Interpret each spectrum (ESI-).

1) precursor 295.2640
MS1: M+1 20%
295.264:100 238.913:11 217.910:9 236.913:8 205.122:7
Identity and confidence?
Ion formula probably C19H35O2-. RT 9.6 min.

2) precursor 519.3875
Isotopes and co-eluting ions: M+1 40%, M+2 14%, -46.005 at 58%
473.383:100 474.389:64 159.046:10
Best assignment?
Ion formula probably C28H55O8-. RT 9.6 min.
Peak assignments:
  473.383 C27H53O6- (loss of CH2O2)
  159.046 C10H7O2-

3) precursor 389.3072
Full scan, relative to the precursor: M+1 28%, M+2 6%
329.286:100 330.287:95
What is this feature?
Composition C25H41O3-; not identified further. This scan alone may not settle the call. RT 9.6 min.
Peak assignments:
  329.286 C23H37O- (loss of C2H4O2)
Ranked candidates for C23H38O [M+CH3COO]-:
  3-heptadec-7-enylphenol, CCCCCCCCCC=CCCCCCCc1cccc(O)c1 (0.16)
  none of these (0.84)

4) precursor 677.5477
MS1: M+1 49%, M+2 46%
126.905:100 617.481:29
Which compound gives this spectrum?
Likely inorganic or metal-containing ion. This scan alone may not settle the call. RT 9.6 min.

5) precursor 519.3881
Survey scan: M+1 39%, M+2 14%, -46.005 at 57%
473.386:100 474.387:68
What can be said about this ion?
Composition C28H55O8-; not identified further. RT 9.7 min.
Peak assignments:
  473.386 C27H53O6- (loss of CH2O2)

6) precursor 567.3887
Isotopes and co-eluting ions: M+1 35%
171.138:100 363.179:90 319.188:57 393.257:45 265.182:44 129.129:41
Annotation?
Ion formula probably C32H55O8-. This scan alone may not settle the call. RT 9.7 min.

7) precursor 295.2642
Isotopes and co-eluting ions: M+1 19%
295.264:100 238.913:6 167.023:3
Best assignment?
Composition C19H35O2-; not identified further. This scan alone may not settle the call. RT 9.7 min.

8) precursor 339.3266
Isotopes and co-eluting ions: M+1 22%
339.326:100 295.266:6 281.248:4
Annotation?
C22H43O2-; most likely C22H44O2 as [M-H]-. No structure assigned. RT 9.7 min.
Peak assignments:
  339.326 precursor
  295.266 C19H35O2- (loss of C3H8)
  281.248 C18H33O2- (loss of C4H10)

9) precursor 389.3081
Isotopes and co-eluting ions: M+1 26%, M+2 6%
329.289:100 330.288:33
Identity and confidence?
Composition C25H41O3-; not identified further. This scan alone may not settle the call. Some main peaks are unassigned, so the spectrum may be mixed. RT 9.7 min.

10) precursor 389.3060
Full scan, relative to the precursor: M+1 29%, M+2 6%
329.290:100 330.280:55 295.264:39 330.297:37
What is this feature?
Composition C25H41O3-; not identified further. This scan alone may not settle the call. Some main peaks are unassigned, so the spectrum may be mixed. RT 9.8 min.

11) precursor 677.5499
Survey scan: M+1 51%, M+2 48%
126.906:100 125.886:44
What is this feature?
Likely inorganic or metal-containing ion. This scan alone may not settle the call. RT 9.8 min.

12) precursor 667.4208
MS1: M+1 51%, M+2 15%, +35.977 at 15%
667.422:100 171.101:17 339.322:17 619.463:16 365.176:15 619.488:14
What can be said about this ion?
Ion formula probably C40H59O8-. This scan alone may not settle the call. RT 9.8 min.

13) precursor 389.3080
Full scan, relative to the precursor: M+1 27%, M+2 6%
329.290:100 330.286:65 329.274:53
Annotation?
Composition C25H41O3-; not identified further. This scan alone may not settle the call. Some main peaks are unassigned, so the spectrum may be mixed. RT 9.8 min.

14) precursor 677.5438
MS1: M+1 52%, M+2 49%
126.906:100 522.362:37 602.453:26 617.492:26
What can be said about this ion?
Likely inorganic or metal-containing ion. This scan alone may not settle the call. RT 9.9 min.

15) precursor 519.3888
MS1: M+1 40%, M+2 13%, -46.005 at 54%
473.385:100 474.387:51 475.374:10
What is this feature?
Composition C28H55O8-; not identified further. This scan alone may not settle the call. RT 9.9 min.
Peak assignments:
  473.385 C27H53O6- (loss of CH2O2)

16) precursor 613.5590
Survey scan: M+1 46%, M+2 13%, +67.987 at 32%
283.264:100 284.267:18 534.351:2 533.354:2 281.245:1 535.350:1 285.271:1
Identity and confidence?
Formula candidates: C41H73O3- 0.31. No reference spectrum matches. RT 9.9 min.

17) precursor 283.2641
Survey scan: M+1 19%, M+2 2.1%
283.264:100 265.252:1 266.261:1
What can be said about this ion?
Composition C18H35O2-; not identified further. This scan alone may not settle the call. RT 9.9 min.

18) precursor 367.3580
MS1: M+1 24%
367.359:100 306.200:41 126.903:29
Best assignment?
Ion formula probably C24H47O2-. RT 10.0 min.

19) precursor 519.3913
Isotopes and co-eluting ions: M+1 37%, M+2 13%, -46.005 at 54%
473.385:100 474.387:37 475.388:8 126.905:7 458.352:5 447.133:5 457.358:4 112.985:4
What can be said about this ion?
Composition C28H55O8-; not identified further. This scan alone may not settle the call. RT 10.1 min.
Peak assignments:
  473.385 C27H53O6- (loss of CH2O2)

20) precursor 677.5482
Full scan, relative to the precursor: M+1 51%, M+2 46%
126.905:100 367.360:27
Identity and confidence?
Likely inorganic or metal-containing ion. This scan alone may not settle the call. RT 10.1 min.

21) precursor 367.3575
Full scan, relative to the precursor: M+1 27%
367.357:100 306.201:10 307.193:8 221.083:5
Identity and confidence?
Composition C24H47O2-; not identified further. This scan alone may not settle the call. RT 10.1 min.

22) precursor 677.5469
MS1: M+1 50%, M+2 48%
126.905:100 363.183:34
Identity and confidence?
Likely inorganic or metal-containing ion. This scan alone may not settle the call. RT 10.1 min.

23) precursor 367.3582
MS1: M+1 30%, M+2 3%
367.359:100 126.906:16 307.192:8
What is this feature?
Composition C24H47O2-; not identified further. This scan alone may not settle the call. RT 10.1 min.

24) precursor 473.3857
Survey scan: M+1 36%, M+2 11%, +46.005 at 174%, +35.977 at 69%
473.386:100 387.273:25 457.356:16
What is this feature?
Ion formula probably C27H53O6-. Another ion of the same compound would help confirm this. RT 10.1 min.

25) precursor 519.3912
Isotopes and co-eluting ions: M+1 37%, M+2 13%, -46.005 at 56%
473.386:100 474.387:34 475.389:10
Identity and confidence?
Ion formula probably C28H55O8-. RT 10.2 min.
Peak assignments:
  473.386 C27H53O6- (loss of CH2O2)

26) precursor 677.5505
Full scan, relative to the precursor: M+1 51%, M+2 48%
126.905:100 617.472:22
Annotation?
Likely inorganic or metal-containing ion. This scan alone may not settle the call. RT 10.2 min.

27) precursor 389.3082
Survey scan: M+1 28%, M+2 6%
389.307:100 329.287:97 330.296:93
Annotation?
Composition C25H41O3-; not identified further. This scan alone may not settle the call. RT 10.2 min.

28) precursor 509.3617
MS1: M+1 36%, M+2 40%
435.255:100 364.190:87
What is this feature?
Ion formula probably C27H54ClO6-. Another ion of the same compound would help confirm this. Some main peaks are unassigned, so the spectrum may be mixed. RT 10.3 min.

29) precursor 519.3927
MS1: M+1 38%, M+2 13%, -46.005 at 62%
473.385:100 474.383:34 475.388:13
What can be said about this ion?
Ion formula probably C28H55O8-. RT 10.3 min.
Peak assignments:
  473.385 C27H53O6- (loss of CH2O2)

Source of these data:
Species: Asparagopsis taxiformis
Mass spectrometer: Bruker timsTOF
Material: gametophyte thalli
Time: Summer
Sampling year: 2021
Run details: month: 8; site: Shikmona
Title: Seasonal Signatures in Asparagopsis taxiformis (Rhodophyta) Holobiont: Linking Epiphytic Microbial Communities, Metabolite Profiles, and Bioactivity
